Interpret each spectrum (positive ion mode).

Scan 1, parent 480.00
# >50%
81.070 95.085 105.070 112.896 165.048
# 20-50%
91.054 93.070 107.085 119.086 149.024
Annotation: Reads as inorganic or metal-containing ion. A better scan would help confirm this. Observed at 22.5 min.

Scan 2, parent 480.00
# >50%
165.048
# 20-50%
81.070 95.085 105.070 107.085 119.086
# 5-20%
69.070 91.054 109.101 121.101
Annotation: Reads as inorganic or metal-containing ion. A better scan would help confirm this. Observed at 23.9 min.

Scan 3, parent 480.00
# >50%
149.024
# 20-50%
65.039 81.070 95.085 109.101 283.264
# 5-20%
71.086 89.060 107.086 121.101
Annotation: Small ions: 121.101 C9H13+, 109.101 C8H13+, 107.086 C8H11+, 95.085 C7H11+, 89.060 C4H9O2+, 81.070 C6H9+, 71.086 C5H11+, 65.039 C5H5+. Often a marker: 89.060 (polyethylene glycol unit); isomers are possible. Observed at 25.7 min.

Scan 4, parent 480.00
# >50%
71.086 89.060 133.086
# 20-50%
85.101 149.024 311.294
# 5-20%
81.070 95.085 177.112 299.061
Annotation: Small ions: 133.086 C6H13O3+, 95.085 C7H11+, 89.060 C4H9O2+, 85.101 C6H13+, 81.070 C6H9+, 71.086 C5H11+. Often a marker: 133.086 (polyethylene glycol unit), 89.060 (polyethylene glycol unit); isomers are possible. Observed at 26.6 min.

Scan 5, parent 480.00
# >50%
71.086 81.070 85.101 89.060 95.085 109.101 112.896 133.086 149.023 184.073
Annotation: Reads as inorganic or metal-containing ion. A better scan would help confirm this. Observed at 27.5 min.

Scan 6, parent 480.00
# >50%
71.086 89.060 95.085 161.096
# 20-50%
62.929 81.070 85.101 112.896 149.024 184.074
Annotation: Small ions: 95.085 C7H11+, 89.060 C4H9O2+, 85.101 C6H13+, 81.070 C6H9+, 71.086 C5H11+. Often a marker: 89.060 (polyethylene glycol unit); isomers are possible. Observed at 28.4 min.

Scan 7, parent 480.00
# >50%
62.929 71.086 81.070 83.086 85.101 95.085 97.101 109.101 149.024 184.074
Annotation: Small ions: 109.101 C8H13+, 97.101 C7H13+, 95.085 C7H11+, 85.101 C6H13+, 83.086 C6H11+, 81.070 C6H9+, 71.086 C5H11+. Observed at 29.3 min.

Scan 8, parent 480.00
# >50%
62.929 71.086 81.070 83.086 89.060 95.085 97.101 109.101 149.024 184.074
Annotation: Small ions: 109.101 C8H13+, 97.101 C7H13+, 95.085 C7H11+, 89.060 C4H9O2+, 83.086 C6H11+, 81.070 C6H9+, 71.086 C5H11+. Often a marker: 89.060 (polyethylene glycol unit); isomers are possible. Observed at 29.9 min.

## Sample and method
Species named by the depositors: Water
Study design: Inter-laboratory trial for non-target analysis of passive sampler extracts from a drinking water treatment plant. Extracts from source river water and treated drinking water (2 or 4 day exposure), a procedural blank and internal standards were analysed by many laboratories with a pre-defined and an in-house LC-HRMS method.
Material: river water passive sampler extract
Method: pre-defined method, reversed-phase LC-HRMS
Tags: Network
MassIVE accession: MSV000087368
